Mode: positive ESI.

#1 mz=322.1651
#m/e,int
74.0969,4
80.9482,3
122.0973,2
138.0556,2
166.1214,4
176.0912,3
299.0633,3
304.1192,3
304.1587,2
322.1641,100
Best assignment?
Best ion formula, uncertain: C17H24NO5+. This scan alone may not settle the call. Retention 0.9 min.

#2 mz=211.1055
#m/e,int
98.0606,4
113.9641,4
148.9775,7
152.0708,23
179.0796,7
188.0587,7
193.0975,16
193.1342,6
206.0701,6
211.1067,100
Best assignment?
The ion is C8H16N2NaO3+. Another ion of the same compound would help confirm this. Retention 1.0 min.

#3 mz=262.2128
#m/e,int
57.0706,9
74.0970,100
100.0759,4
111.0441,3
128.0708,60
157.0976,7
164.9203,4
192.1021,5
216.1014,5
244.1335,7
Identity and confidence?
Best ion formula, uncertain: C12H28N3O3+. Another ion of the same compound would help confirm this. Retention 1.0 min.
Peaks: 57.0706: C4H9+; 74.0970: C4H12N+; 100.0759: C5H10NO+; 128.0708: C6H10NO2+

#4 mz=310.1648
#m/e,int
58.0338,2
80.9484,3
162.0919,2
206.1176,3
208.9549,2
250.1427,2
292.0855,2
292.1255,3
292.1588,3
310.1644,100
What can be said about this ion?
Best ion formula, uncertain: C16H24NO5+. This scan alone may not settle the call. Retention 0.9 min.

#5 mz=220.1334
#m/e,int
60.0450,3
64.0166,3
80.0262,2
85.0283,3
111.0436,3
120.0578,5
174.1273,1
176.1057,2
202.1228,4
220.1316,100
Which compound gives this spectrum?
Mass differences fit H2O to 202.1228, CH2O2 to 174.1273. Low-mass fragments fit 85.0283 C4H5O2+, 60.0450 C2H6NO+. No confident formula. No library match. Retention 0.9 min.

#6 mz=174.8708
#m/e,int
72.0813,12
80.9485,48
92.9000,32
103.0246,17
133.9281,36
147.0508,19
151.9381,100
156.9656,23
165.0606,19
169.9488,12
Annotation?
Likely inorganic or metal-containing ion. Retention 0.8 min.

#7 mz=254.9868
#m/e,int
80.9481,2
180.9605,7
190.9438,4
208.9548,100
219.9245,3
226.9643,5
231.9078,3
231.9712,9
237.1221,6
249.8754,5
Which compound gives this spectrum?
Likely inorganic or metal-containing ion. Retention 0.9 min.

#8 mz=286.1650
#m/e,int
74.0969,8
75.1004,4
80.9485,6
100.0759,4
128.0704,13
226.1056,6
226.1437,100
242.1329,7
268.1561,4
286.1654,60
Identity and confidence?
Best ion formula, uncertain: C14H24NO5+. Retention 0.9 min.
Peaks: 74.0969: C4H12N+; 128.0704: C6H10NO2+; 226.1437: C12H20NO3+ loss of C2H4O2; 286.1654: C14H24NO5+ precursor

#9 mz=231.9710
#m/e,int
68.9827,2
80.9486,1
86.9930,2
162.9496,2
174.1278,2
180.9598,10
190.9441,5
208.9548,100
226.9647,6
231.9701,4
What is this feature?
Likely inorganic or metal-containing ion. Retention 0.9 min.

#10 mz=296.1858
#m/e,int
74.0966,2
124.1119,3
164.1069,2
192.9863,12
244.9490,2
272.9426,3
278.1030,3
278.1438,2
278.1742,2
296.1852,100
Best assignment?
Best ion formula, uncertain: C16H26NO4+. This scan alone may not settle the call. Retention 1.0 min.

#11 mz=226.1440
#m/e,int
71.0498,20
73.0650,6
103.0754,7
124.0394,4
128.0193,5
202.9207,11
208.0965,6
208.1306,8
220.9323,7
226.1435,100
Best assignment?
Ion C12H20NO3+, likely [M+H]+ of C12H19NO3; structure open. Retention 0.9 min.
Peaks: 71.0498: C4H7O+; 73.0650: C4H9O+; 103.0754: C5H11O2+; 124.0394: C6H6NO2+; 226.1435: C12H20NO3+ precursor

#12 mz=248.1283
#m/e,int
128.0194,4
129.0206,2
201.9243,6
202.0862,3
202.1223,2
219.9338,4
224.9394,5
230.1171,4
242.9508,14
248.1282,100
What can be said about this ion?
Best ion formula, uncertain: C14H18NO3+. Another ion of the same compound would help confirm this. Retention 0.9 min.

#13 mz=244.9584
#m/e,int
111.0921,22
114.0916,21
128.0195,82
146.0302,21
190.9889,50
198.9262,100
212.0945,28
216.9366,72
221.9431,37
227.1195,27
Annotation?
Likely inorganic or metal-containing ion. This scan alone may not settle the call. Retention 0.8 min.

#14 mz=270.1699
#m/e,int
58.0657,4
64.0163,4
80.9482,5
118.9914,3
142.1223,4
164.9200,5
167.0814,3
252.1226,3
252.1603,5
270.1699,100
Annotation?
Best ion formula, uncertain: C14H24NO4+. Retention 0.9 min.

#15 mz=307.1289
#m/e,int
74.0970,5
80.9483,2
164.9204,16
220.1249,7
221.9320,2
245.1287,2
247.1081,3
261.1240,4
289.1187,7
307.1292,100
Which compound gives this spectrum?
Best ion formula, uncertain: C15H19N2O5+. Retention 0.9 min.

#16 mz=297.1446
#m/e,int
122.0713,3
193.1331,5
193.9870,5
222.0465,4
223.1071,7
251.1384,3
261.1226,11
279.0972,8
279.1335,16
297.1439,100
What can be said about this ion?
Ion C14H21N2O5+, likely [M+H]+ of C14H20N2O5; structure open. Retention 0.9 min.

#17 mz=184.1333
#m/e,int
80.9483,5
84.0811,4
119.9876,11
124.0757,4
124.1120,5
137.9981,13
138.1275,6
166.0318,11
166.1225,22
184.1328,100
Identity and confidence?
The ion is C10H18NO2+. Retention 0.9 min.

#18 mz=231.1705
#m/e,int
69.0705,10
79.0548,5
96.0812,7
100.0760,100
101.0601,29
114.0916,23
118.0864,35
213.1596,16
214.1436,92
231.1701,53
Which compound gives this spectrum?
[M+H]+ of C11H22N2O3; a weak lead is 5-(6-aminohexanoylamino)pentanoic acid, NCCCCCC(=O)NCCCCC(=O)O or something close to it. Class: Fatty Acyls. Retention 0.9 min.
Structure candidates for C11H22N2O3 [M+H]+, most likely first: 5-(6-aminohexanoylamino)pentanoic acid, NCCCCCC(=O)NCCCCC(=O)O: 38%; something else: 62%
Peaks: 69.0705: C5H9+; 79.0548: C6H7+; 96.0812: C6H10N+; 100.0760: C5H10NO+; 101.0601: C5H9O2+; 114.0916: C6H12NO+; 118.0864: C5H12NO2+; 213.1596: C11H21N2O2+ loss of H2O; 214.1436: C11H20NO3+ loss of NH3; 231.1701: C11H23N2O3+ precursor

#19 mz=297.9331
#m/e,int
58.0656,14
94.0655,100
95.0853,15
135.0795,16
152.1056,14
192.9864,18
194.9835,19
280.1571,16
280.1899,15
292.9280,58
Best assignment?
Likely inorganic or metal-containing ion. This scan alone may not settle the call. Retention 0.9 min.

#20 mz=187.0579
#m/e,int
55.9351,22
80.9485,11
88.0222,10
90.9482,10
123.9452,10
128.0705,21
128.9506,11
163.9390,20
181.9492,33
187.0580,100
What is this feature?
Best ion formula, uncertain: C6H12NaO5+. The call may need more than this one scan. Much of the strong signal is not assigned to this ion. Retention 1.0 min.

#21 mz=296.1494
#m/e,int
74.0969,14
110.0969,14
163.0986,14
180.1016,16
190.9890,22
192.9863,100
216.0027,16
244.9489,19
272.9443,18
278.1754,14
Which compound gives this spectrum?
Low-mass fragments fit 163.0986 C8H11N4+, 110.0969 C7H12N+, 74.0969 C4H12N+. No confident formula. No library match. Retention 0.9 min.

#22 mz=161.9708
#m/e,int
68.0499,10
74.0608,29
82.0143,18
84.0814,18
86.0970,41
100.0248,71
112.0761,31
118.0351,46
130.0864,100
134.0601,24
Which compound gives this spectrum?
Mass differences fit SO3 to 82.0143. No confident formula. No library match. Retention 0.8 min.

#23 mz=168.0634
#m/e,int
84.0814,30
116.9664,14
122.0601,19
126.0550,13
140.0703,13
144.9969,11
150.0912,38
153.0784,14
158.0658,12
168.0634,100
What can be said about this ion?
Low-mass fragments fit 126.0550 C6H8NO2+, 84.0814 C5H10N+. No confident formula. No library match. Retention 1.0 min.

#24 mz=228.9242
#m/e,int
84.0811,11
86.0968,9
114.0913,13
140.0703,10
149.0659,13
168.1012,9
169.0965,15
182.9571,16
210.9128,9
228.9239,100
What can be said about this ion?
Likely inorganic or metal-containing ion. This scan alone may not settle the call. Retention 0.8 min.

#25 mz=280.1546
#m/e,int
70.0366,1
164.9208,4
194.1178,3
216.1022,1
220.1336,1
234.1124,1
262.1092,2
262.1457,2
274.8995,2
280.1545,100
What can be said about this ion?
The ion is C15H22NO4+. This scan alone may not settle the call. Retention 1.0 min.

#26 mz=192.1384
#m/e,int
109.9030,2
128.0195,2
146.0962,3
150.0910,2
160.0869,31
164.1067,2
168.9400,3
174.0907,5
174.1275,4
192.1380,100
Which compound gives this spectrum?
Best ion formula, uncertain: C12H18NO+. Retention 1.0 min.

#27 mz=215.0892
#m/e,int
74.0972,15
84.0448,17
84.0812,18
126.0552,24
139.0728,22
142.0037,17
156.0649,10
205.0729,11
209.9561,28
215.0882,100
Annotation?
Low-mass fragments fit 84.0812 C5H10N+, 84.0448 C4H6NO+. No confident formula. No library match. Retention 1.0 min.

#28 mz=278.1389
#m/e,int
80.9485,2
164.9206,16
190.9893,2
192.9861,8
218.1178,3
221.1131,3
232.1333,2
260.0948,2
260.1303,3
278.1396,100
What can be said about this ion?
Best ion formula, uncertain: C15H20NO4+. Retention 0.9 min.

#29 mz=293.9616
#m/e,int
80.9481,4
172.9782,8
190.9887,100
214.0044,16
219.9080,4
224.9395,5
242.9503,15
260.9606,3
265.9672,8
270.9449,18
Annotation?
Likely inorganic or metal-containing ion. Retention 0.9 min.

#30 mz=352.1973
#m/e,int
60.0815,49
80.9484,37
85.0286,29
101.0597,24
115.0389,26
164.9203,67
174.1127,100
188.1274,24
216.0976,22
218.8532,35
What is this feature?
Best ion formula, uncertain: C15H30NO8+. This scan alone may not settle the call. Retention 0.8 min.
Peaks: 60.0815: C3H10N+; 85.0286: C4H5O2+; 101.0597: C5H9O2+; 115.0389: C5H7O3+; 174.1127: C8H16NO3+

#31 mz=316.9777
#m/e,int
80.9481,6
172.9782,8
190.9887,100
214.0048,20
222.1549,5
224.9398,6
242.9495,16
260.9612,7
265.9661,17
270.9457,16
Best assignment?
Likely inorganic or metal-containing ion. Retention 0.9 min.

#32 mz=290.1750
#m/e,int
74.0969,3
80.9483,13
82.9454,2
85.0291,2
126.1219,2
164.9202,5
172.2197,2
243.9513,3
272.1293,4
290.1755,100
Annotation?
Low-mass fragments fit 85.0291 C4H5O2+, 74.0969 C4H12N+. No confident formula. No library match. Retention 0.9 min.

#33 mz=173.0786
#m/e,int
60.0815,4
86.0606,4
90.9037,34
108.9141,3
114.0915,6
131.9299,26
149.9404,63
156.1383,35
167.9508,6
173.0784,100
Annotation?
Best ion formula, uncertain: C6H14NaO4+. Much of the strong signal is not assigned to this ion. Retention 0.9 min.

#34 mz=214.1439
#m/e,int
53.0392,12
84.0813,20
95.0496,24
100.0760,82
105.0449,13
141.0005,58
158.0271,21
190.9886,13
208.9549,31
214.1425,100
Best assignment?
Low-mass fragments fit 100.0760 C5H10NO+, 95.0496 C6H7O+, 84.0813 C5H10N+. No confident formula. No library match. Retention 0.9 min.

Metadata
Source given for the study: environmental samples
Acquired on: Q Exactive
Setting: shipboard incubation experiment
Material: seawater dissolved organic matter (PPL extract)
Method: LC-MS/MS positive mode, Q Exactive
Data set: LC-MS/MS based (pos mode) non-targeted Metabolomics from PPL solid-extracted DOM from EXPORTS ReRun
Tags: dom, EXPORTS, Marine Metabolomics
